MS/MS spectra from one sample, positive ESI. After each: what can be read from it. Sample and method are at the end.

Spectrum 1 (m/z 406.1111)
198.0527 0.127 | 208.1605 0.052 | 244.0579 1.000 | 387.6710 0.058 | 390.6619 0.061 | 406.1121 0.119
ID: C17H21NNaO9+; most likely C17H21NO9 as [M+Na]+. No structure assigned. This scan alone may not settle the call. Confidence 0.81. Observed at 7.1 min.
Peak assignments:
- 406.1121 = precursor
- 244.0579 = C11H11NNaO4+ loss of C6H10O5
- 198.0527 = C10H9NNaO2+

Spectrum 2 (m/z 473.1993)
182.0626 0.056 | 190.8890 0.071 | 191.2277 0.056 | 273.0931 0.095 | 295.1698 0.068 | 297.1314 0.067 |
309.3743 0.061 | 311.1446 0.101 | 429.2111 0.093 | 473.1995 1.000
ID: Best ion formula, uncertain: C20H34NaO11+. This scan alone may not settle the call. Observed at 7.2 min.

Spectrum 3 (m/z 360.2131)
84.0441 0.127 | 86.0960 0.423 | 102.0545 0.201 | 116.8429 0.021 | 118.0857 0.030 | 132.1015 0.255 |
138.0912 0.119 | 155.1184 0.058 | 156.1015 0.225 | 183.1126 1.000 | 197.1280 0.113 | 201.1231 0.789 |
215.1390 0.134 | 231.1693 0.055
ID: [M+H]+ of C16H29N3O6; a weak lead is Glu-Val-Leu, CC(C)CC(NC(=O)C(NC(=O)C(N)CCC(=O)O)C(C)C)C(=O)O or something close to it. Confidence 0.51. Observed at 7.2 min.
Peak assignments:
- 231.1693 = C11H23N2O3+ loss of C5H7NO3
- 215.1390 = C10H19N2O3+ loss of C6H11NO3
- 201.1231 = C9H17N2O3+ loss of C7H13NO3
- 197.1280 = C10H17N2O2+ loss of C6H13NO4
- 183.1126 = C9H15N2O2+ loss of C7H15NO4
- 156.1015 = C8H14NO2+
- 155.1184 = C8H15N2O+
- 138.0912 = C8H12NO+
- 132.1015 = C6H14NO2+
- 102.0545 = C4H8NO2+
- 86.0960 = C5H12N+
- 84.0441 = C4H6NO+
Possible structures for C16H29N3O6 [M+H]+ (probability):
- Glu-Val-Leu, CC(C)CC(NC(=O)C(NC(=O)C(N)CCC(=O)O)C(C)C)C(=O)O 32%
- Glu-Val-Ile, CCC(C)C(NC(=O)C(NC(=O)C(N)CCC(=O)O)C(C)C)C(=O)O 11%
- none of these 57%

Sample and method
MS platform: Orbitrap Fusion
Study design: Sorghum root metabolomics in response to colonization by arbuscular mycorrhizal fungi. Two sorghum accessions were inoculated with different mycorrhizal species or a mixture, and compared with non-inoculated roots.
Run type: pooled QC
Method: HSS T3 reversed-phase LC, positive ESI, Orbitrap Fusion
Project: Sorghum Root Metabolomics
Repository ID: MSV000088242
